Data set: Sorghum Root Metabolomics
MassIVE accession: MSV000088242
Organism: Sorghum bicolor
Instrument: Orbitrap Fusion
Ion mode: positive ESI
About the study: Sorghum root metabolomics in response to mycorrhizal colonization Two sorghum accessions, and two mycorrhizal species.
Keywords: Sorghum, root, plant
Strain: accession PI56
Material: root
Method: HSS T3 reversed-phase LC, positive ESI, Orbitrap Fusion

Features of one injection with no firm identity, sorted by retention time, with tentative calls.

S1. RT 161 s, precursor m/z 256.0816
peakList = {124.0390: (1.00, "C6H6NO2+"), 155.0814: 0.84, 114.0546: (0.22, "C5H8NO2+"), 127.0499: 0.19, 196.0716: 0.09, 83.0599: 0.08, 127.0865: 0.07, 109.0756: 0.05}
Interpretation: [M+H]+ of C11H13NO6; best candidate, uncertain: ribosylnicotinic acid, O=C([O-])c1ccc[n+](C2OC(CO)C(O)C2O)c1.
Candidates for C11H13NO6 [M+H]+, with the chance of each: 0.68 ribosylnicotinic acid, O=C([O-])c1ccc[n+](C2OC(CO)C(O)C2O)c1 | 0.06 O=C([O-])c1ccc[n+](C2OCC(O)C(O)C2O)c1 | 0.26 something else

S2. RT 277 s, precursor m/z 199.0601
peakList = {140.0462: (1.00, "C7H8O3+•"), 125.0228: (0.35, "C6H5O3+ (C3H6O2 lost)"), 95.0486: (0.31, "C6H7O+"), 181.0500: 0.04, 105.0444: 0.04}
Interpretation: Likely Syringic acid, COc1cc(C(=O)O)cc(OC)c1O (C9H10O5, [M+H]+).
Candidates for C9H10O5 [M+H]+, with the chance of each: 0.75 Syringic acid, COc1cc(C(=O)O)cc(OC)c1O | 0.25 something else

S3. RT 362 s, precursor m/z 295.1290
peakList = {150.0768: 1.00, 120.0802: (0.96, "C8H10N+ phenylalanine immonium"), 84.0438: (0.25, "C4H6NO+"), 166.0858: (0.25, "C9H12NO2+ (*NC(Cc1ccccc1)C(=O)O)"), 231.1116: (0.10, "C13H15N2O2+ (CH2O2 + H2O lost)"), 186.0910: (0.08, "C12H12NO+"), 102.0540: (0.07, "C4H8NO2+ (*CCC(N)C(=O)O)"), 208.1021: 0.05}
Interpretation: Likely Glutamylphenylalanine, NC(CCC(=O)NC(Cc1ccccc1)C(=O)O)C(=O)O (C14H18N2O5, [M+H]+).
Candidates for C14H18N2O5 [M+H]+, with the chance of each: 0.74 Glutamylphenylalanine, NC(CCC(=O)NC(Cc1ccccc1)C(=O)O)C(=O)O | 0.26 something else

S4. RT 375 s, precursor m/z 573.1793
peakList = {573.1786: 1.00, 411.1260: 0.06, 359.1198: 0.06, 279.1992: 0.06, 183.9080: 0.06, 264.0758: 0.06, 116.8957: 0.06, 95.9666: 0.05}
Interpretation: Tentative composition C23H34NaO15+. A better scan would help confirm this.

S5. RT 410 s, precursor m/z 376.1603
peakList = {137.0590: (1.00, "C8H9O2+"), 173.5134: 0.21, 85.0275: (0.11, "C4H5O2+"), 198.5584: 0.07, 242.7822: 0.07, 269.5359: 0.06, 288.6195: 0.06, 177.2879: 0.06, 94.7755: 0.06, 156.5214: 0.06, 97.6349: 0.06, 137.2613: 0.05}
Interpretation: Composition C16H26NO9+; not identified further.

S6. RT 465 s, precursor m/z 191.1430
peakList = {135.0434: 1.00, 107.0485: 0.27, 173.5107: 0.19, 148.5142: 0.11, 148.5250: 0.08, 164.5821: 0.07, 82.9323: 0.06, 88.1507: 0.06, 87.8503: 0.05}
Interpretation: Tentative composition C13H19O+. Another ion of the same compound would help confirm this. Some main peaks are unassigned, so the spectrum may be mixed.

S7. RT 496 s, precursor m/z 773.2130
peakList = {287.0547: (1.00, "C15H11O6+"), 449.1076: 0.51, 85.0280: (0.06, "C4H5O2+"), 329.0655: 0.05}
Interpretation: [M+H]+ of C33H40O21; probably Kaempferol 3-sophoroside-7-glucoside, O=c1c(OC2OC(CO)C(O)C(O)C2OC2OC(CO)C(O)C(O)C2O)c(-c2ccc(O)cc2)oc2cc(OC3OC(CO)C(O)C(O)C3O)cc(O)c12 or a near isomer.

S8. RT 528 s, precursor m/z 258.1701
peakList = {85.0279: (1.00, "C4H5O2+"), 173.5081: 0.36, 97.0644: (0.13, "C6H9O+"), 138.8682: 0.06, 132.2269: 0.06, 85.2579: 0.05}
Interpretation: Composition C13H24NO4+; not identified further.

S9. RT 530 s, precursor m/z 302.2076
peakList = {86.0959: (1.00, "C5H12N+"), 143.1173: (0.80, "C7H15N2O+"), 173.5072: 0.21, 132.1012: (0.05, "C6H14NO2+"), 173.5234: 0.04}
Interpretation: Ion C14H28N3O4+, likely [M+H]+ of C14H27N3O4; structure open.
Candidates for C14H27N3O4 [M+H]+, with the chance of each: 0.29 Gly-Ile-Ile, CCC(C)C(NC(=O)C(NC(=O)CN)C(C)CC)C(=O)O | 0.10 CC(C)CC(N)C(=O)NCC(=O)NC(CC(C)C)C(=O)O | 0.08 Gly-Ile-Leu, CCC(C)C(NC(=O)CN)C(=O)NC(CC(C)C)C(=O)O | 0.06 Gly-Leu-Ile, CCC(C)C(NC(=O)C(CC(C)C)NC(=O)CN)C(=O)O | 0.05 Gly-Leu-Leu, CC(C)CC(NC(=O)C(CC(C)C)NC(=O)CN)C(=O)O | 0.42 something else

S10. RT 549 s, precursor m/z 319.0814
peakList = {153.0177: (1.00, "C7H5O4+"), 173.5002: 0.20, 173.5185: 0.19, 98.6581: 0.05, 231.7972: 0.05, 168.0680: 0.05, 90.2063: 0.04, 95.7124: 0.04, 110.4084: 0.04}
Interpretation: Tentative composition C16H15O7+.

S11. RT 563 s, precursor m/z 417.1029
peakList = {169.0492: (1.00, "C8H9O4+"), 255.0654: 0.24, 151.0384: (0.08, "C8H7O3+"), 373.1841: 0.04}
Interpretation: Ion C17H21O12+, likely [M+H]+ of C17H20O12; structure open.

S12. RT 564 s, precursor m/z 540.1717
peakList = {206.0445: (1.00, "C10H8NO4+"), 145.0853: (0.14, "C7H13O3+"), 178.0493: (0.07, "C9H8NO3+")}
Interpretation: Tentative composition C24H30NO13+.

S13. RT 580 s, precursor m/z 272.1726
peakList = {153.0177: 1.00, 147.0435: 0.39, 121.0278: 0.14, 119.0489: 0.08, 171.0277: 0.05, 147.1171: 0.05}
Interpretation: Composition C18H23O2+; not identified further. What was isolated is the M+1 isotope of that ion.

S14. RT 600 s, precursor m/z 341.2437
peakList = {154.1222: (1.00, "C9H16NO+"), 171.1487: (0.24, "C9H19N2O+"), 137.0590: (0.16, "C8H9O2+"), 281.0810: 0.13, 175.0755: (0.08, "C11H11O2+"), 109.1007: (0.07, "C8H13+"), 251.1057: 0.06, 219.0797: 0.05, 137.0959: (0.04, "C9H13O+"), 187.0744: (0.04, "C12H11O2+")}
Interpretation: Ion C18H33N2O4+, likely [M+H]+ of C18H32N2O4; structure open.

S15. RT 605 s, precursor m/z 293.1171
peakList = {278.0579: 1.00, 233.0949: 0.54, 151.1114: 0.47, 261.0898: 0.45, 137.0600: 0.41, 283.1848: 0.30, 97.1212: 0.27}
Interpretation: Composition C19H17O3+; not identified further. A better scan would help confirm this.

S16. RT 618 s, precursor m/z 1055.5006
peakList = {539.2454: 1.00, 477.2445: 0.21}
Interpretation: Tentative composition C50H80NaO22+. Another ion of the same compound would help confirm this. Some main peaks are unassigned, so the spectrum may be mixed.

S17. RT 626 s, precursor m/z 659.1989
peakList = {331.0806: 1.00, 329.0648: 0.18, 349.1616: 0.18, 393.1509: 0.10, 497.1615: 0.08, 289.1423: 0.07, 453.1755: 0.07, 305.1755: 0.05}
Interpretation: Ranked ion formulas (unconfirmed): C33H31N4O11+, score 0.11.

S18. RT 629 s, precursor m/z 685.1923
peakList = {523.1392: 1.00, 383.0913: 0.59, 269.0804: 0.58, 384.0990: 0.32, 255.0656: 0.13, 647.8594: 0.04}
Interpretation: Ranked ion formulas (unconfirmed): C35H35ClN2NaO9+, score 0.10.

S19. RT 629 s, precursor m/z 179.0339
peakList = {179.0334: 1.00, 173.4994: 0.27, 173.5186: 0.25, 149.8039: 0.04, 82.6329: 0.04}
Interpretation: Composition C9H7O4+; not identified further. A better scan would help confirm this.

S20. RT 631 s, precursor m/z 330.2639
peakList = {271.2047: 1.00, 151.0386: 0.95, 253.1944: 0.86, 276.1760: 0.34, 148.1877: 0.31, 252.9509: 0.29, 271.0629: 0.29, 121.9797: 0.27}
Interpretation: Tentative composition C18H36NO4+. Some main peaks are unassigned, so the spectrum may be mixed.

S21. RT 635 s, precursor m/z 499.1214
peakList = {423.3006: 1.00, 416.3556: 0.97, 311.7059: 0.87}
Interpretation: Tentative composition C20H28KO12+. Another ion of the same compound would help confirm this.

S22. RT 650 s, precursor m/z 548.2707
peakList = {255.2104: (1.00, "C19H27+"), 173.1323: (0.24, "C13H17+"), 243.2102: (0.22, "C18H27+"), 273.2209: (0.20, "C19H29O+"), 219.1377: (0.15, "C14H19O2+"), 111.0433: (0.15, "C6H7O2+"), 127.0383: (0.13, "C6H7O3+"), 220.1406: 0.13, 253.1942: (0.12, "C19H25+"), 185.1320: (0.12, "C14H17+"), 159.1161: (0.11, "C12H15+"), 147.1163: (0.08, "C11H15+"), 237.1477: (0.08, "C14H21O3+"), 171.1156: (0.08, "C13H15+")}
Interpretation: Ion C25H42NO12+, likely [M+NH4]+ of C25H38O12; structure open. A better scan would help confirm this.

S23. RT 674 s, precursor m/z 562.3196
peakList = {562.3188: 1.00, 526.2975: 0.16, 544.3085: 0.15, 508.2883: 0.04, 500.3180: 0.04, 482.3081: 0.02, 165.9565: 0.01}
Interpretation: Unassigned.

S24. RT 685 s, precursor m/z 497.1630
peakList = {349.1618: 1.00, 289.1406: (0.61, "C15H22NaO4+"), 393.1510: (0.37, "C18H26NaO8+"), 307.1524: (0.24, "C17H23O5+"), 275.1239: (0.22, "C14H20NaO4+"), 305.1711: (0.14, "C16H26NaO4+"), 126.9996: (0.11, "C3H4NaO4+"), 411.1639: (0.11, "C20H27O9+ (CH3NaO3 lost)"), 453.1771: 0.10, 367.1722: 0.09, 245.1500: (0.09, "C14H22NaO2+"), 497.1617: (0.08, "C21H30NaO12+ (precursor)"), 126.0275: 0.07, 113.9868: 0.06}
Interpretation: Ion C21H30NaO12+, likely [M+Na]+ of C21H30O12; structure open.

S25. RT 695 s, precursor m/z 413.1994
peakList = {333.2420: 1.00, 97.0641: (0.62, "C6H9O+"), 297.2208: 0.53, 201.1630: (0.41, "C15H21+"), 109.0641: (0.40, "C7H9O+"), 271.2050: (0.37, "C19H27O+"), 279.2099: 0.22, 253.1945: (0.21, "C19H25+"), 315.2315: 0.19, 173.1316: (0.14, "C13H17+"), 171.1161: (0.11, "C13H15+"), 175.1475: (0.11, "C13H19+"), 145.1007: (0.10, "C11H13+"), 189.1634: (0.09, "C14H21+")}
Interpretation: Ion C21H33O6S+, likely [M+H]+ of C21H32O6S; structure open.

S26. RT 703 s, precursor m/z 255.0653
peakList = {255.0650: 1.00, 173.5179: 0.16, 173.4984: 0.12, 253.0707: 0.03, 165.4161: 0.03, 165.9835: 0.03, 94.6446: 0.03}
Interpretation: Composition C15H11O4+; not identified further. Possibly formed in the source.

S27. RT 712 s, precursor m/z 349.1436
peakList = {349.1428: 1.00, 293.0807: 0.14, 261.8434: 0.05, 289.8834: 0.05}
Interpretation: Tentative composition C22H21O4+.

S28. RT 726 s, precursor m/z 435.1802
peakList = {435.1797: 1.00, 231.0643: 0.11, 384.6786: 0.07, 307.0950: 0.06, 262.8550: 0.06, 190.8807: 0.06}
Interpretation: Tentative composition C26H27O6+.

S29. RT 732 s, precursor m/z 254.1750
peakList = {159.1165: (1.00, "C12H15+ (C2H9NO3 lost)"), 173.1316: (0.68, "C13H17+ (CH7NO3 lost)"), 147.1162: (0.61, "C11H15+"), 133.1012: (0.35, "C10H13+"), 81.0691: (0.33, "C6H9+"), 185.1327: 0.31, 109.1003: (0.31, "C8H13+"), 213.1625: 0.31, 101.0781: 0.26, 117.0687: (0.24, "C9H9+"), 157.0992: 0.23}
Interpretation: Tentative composition C14H24NO3+.
